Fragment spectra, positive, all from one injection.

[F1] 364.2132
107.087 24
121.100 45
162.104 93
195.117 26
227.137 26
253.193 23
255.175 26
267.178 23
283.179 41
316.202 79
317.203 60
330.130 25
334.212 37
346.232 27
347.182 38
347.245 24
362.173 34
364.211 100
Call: Tentative composition C20H30NO5+. This scan alone may not settle the call. tR 260 s.

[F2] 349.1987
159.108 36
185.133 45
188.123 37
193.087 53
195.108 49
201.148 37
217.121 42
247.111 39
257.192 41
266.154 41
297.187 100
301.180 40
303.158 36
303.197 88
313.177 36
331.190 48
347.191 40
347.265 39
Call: Precursor loses H2O to 331.190, 2 H2O to 313.177, C2H6O to 303.158. tR 260 s.

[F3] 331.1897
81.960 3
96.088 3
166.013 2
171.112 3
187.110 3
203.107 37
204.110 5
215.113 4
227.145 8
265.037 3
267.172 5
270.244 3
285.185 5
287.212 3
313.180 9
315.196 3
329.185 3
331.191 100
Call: C20H27O4+; most likely C20H26O4 as [M+H]+. No structure assigned. Confidence 0.82. tR 261 s.
Annotated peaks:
  187.110 = C13H15O+ (loss of C7H12O3)
  203.107 = C13H15O2+ (loss of C7H12O2)
  227.145 = C16H19O+ (loss of C4H8O3)
  267.172 = C19H23O+ (loss of CH2O2 + H2O)
  285.185 = C19H25O2+ (loss of CH2O2)
  313.180 = C20H25O3+ (loss of H2O)
  331.191 = C20H27O4+ precursor

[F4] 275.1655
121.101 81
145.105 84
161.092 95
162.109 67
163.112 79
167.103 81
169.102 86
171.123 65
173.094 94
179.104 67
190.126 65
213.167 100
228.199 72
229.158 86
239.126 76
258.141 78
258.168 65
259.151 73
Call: Precursor loses CH2O2 to 229.158. tR 261 s.

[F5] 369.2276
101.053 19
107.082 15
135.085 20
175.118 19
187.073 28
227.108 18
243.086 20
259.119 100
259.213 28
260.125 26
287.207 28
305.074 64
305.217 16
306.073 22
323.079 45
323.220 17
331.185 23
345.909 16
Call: Tentative composition C20H33O6+. This ion alone may not settle the call. Much of the strong signal is not assigned to this ion. tR 262 s.

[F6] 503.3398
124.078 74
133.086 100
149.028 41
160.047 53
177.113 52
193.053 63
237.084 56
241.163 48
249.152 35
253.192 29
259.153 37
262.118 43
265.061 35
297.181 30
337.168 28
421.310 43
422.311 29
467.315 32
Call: Tentative composition C30H47O6+. The call may need more than this one scan. tR 262 s.

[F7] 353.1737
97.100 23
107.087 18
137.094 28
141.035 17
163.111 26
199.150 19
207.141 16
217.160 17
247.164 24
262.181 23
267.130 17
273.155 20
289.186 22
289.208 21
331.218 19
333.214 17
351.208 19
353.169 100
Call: The ion is C20H26NaO4+. This ion alone may not settle the call. Much of the strong signal is not assigned to this ion. tR 263 s.

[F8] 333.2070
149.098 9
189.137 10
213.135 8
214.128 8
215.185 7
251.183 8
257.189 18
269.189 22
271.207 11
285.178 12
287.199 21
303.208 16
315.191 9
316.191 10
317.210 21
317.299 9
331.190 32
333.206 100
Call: C20H29O4+; most likely C20H28O4 as [M+H]+. No structure assigned. tR 264 s.

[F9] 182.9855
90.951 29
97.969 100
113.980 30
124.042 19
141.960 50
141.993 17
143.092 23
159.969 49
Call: Probably not a sample metabolite as such: iron adduct ion, FeC5H7N2O2+. Confidence 0.70. tR 267 s.

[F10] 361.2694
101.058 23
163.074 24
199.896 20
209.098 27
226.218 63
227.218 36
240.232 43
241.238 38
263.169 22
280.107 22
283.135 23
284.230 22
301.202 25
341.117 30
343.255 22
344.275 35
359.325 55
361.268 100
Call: Tentative composition C18H37N2O5+. This scan alone may not settle the call. tR 270 s.

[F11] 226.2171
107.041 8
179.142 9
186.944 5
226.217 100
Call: Tentative composition C14H28NO+. This ion alone may not settle the call. tR 272 s.

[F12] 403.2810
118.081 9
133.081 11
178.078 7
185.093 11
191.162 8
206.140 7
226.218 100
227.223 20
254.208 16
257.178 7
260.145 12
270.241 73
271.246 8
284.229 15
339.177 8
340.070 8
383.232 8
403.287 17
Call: C20H39N2O6+; most likely C20H38N2O6 as [M+H]+. No structure assigned. This scan alone may not settle the call. Confidence 0.76. tR 273 s.
Candidates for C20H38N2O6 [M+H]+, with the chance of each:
  CCCCCCCCCCCC(=O)N(CCO)CCN(CC(=O)O)CC(=O)O 21%
  CCCCCCCCCCCC(=O)NCCN(CCOCC(=O)O)CC(=O)O 5%
  other 74%
Annotated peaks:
  185.093 = C8H13N2O3+
  191.162 = C10H23O3+
  206.140 = C9H20NO4+ (loss of C11H19NO2)
  226.218 = C14H28NO+ (loss of C6H11NO5)
  254.208 = C15H28NO2+ (loss of C5H11NO4)
  270.241 = C16H32NO2+ (loss of C4H7NO4)

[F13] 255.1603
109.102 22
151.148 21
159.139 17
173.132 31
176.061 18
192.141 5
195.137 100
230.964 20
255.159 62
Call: C14H23O4+; most likely C14H22O4 as [M+H]+. No structure assigned. This scan alone may not settle the call. Confidence 0.71. tR 273 s.
Annotated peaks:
  109.102 = C8H13+ (loss of C6H10O4)
  151.148 = C11H19+ (loss of C3H4O4)
  159.139 = C9H19O2+ (loss of C5H4O2)
  173.132 = C13H17+ (loss of CH6O4)
  195.137 = C12H19O2+ (loss of C2H4O2)
  255.159 = C14H23O4+ precursor

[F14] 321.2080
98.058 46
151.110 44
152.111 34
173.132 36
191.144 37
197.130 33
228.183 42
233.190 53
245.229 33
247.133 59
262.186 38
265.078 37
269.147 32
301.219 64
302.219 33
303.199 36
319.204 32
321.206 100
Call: The ion is C19H29O4+. This scan alone may not settle the call. Much of the strong signal is not assigned to this ion. tR 273 s.

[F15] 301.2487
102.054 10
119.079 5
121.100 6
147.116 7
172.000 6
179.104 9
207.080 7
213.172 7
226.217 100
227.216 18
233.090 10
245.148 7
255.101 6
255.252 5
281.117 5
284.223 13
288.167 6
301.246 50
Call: C16H33N2O3+; most likely C16H32N2O3 as [M+H]+. No structure assigned. Class: Carboxylic acids and derivatives. This scan alone may not settle the call. Confidence 0.93. tR 274 s.
Candidates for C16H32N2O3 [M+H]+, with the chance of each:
  2-[2-(dodecanoylamino)ethylamino]acetic acid, CCCCCCCCCCCC(=O)NCCNCC(=O)O 33%
  other 67%
Annotated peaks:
  102.054 = C4H8NO2+ (loss of C12H25NO)
  121.100 = C9H13+ (loss of C7H20N2O3)
  147.116 = C11H15+ (loss of C5H18N2O3)
  226.217 = C14H28NO+ (loss of C2H5NO2)
  284.223 = C16H30NO3+ (loss of NH3)
  301.246 = C16H33N2O3+ precursor

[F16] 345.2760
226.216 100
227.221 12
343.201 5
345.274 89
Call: C18H37N2O4+; most likely C18H36N2O4 as [M+H]+. No structure assigned. This scan alone may not settle the call. Confidence 0.77. tR 275 s.
Candidates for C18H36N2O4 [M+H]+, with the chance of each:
  CCCCCCCCCCCC(=O)NCCN(CCO)CC(=O)O 35%
  CCCCCCCCCCCC(=O)N(CCO)CCNCC(=O)O 3%
  other 62%
Annotated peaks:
  226.216 = C14H28NO+ (loss of C4H9NO3)
  345.274 = C18H37N2O4+ precursor

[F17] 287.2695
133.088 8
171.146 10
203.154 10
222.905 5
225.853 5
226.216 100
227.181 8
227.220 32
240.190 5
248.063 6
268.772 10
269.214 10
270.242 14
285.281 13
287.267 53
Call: Tentative composition C16H35N2O2+. This scan alone may not settle the call. Confidence 0.72. tR 275 s.
Annotated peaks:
  226.216 = C14H28NO+ (loss of C2H7NO)
  270.242 = C16H32NO2+ (loss of NH3)
  287.267 = C16H35N2O2+ precursor

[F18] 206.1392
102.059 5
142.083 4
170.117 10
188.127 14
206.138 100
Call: Likely Dexpanthenol, CC(C)(CO)C(O)C(=O)NCCCO (C9H19NO4, [M+H]+). Confidence 0.73. tR 278 s.
Candidates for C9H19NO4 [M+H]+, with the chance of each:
  Dexpanthenol, CC(C)(CO)C(O)C(=O)NCCCO 73%
  other 27%
Annotated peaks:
  170.117 = C9H16NO2+ (loss of 2 H2O)
  188.127 = C9H18NO3+ (loss of H2O)
  206.138 = C9H20NO4+ precursor

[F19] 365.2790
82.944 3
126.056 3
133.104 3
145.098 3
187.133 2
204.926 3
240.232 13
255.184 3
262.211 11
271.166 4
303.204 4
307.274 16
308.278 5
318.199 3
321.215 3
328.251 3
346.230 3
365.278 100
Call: Tentatively Lauramidopropyl betaine, CCCCCCCCCCCC(=O)NCCC[N+](C)(C)CC(=O)[O-] or a related isomer (C19H38N2O3, [M+Na]+). Confidence 0.61. tR 278 s.
Candidates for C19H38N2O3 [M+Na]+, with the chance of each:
  Lauramidopropyl betaine, CCCCCCCCCCCC(=O)NCCC[N+](C)(C)CC(=O)[O-] 61%
  other 39%
Annotated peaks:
  126.056 = C6H8NO2+
  187.133 = C10H19O3+ (loss of C9H19N2Na)
  240.232 = C15H30NO+ (loss of C4H8NNaO2)
  262.211 = C15H29NNaO+ (loss of C4H9NO2)
  321.215 = C16H30N2NaO3+ (loss of C3H8)
  365.278 = C19H38N2NaO3+ precursor

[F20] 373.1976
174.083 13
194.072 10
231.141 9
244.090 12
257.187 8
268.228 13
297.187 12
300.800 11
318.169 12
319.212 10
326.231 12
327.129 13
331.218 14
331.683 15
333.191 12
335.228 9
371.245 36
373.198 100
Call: The ion is C20H30NaO5+. This ion alone may not settle the call. Much of the strong signal is not assigned to this ion. tR 279 s.

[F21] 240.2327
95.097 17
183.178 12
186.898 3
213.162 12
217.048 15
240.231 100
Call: Tentative composition C15H30NO+. May be an in-source fragment. tR 279 s.

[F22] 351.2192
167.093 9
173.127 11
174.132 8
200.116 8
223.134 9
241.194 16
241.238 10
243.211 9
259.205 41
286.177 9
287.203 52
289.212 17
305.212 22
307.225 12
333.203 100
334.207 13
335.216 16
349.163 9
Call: C20H31O5+; most likely C20H30O5 as [M+H]+. No structure assigned. Confidence 0.80. tR 280 s.
Annotated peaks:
  223.134 = C13H19O3+ (loss of C7H12O2)
  241.194 = C18H25+ (loss of C2H6O5)
  243.211 = C18H27+ (loss of C2H4O5)
  259.205 = C18H27O+ (loss of C2H4O4)
  287.203 = C19H27O2+ (loss of CH2O2 + H2O)
  289.212 = C19H29O2+ (loss of CH2O3)
  305.212 = C19H29O3+ (loss of CH2O2)
  307.225 = C19H31O3+ (loss of CO2)
  333.203 = C20H29O4+ (loss of H2O)

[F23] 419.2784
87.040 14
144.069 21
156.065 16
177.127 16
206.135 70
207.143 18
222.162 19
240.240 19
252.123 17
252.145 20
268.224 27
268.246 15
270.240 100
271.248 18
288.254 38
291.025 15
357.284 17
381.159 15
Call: Tentative composition C25H39O5+. This scan alone may not settle the call. Much of the strong signal is not assigned to this ion. tR 280 s.

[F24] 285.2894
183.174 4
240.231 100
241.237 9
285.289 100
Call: C17H37N2O+; most likely C17H36N2O as [M+H]+. No structure assigned. This scan alone may not settle the call. Confidence 0.87. tR 282 s.
Candidates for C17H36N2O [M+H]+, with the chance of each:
  N-[3-(Dimethylamino)propyl]dodecanamide, CCCCCCCCCCCC(=O)NCCCN(C)C 11%
  N-[2-(dimethylamino)ethyl]tridecanamide, CCCCCCCCCCCCC(=O)NCCN(C)C 3%
  other 86%
Annotated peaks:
  183.174 = C12H23O+ (loss of C5H14N2)
  240.231 = C15H30NO+ (loss of C2H7N)
  285.289 = C17H37N2O+ precursor

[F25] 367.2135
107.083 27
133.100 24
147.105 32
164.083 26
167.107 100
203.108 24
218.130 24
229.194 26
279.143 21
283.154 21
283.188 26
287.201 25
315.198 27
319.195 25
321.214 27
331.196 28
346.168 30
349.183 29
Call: Tentative composition C20H31O6+. The call may need more than this one scan. tR 283 s.

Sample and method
Source: Homo sapiens
MS platform: maXis
Preparation in this study: Skin swab extracts analysed by LC-MS/MS on a maXis qTOF instrument.
Material: skin swab extract
Data set: skin swabs
MassIVE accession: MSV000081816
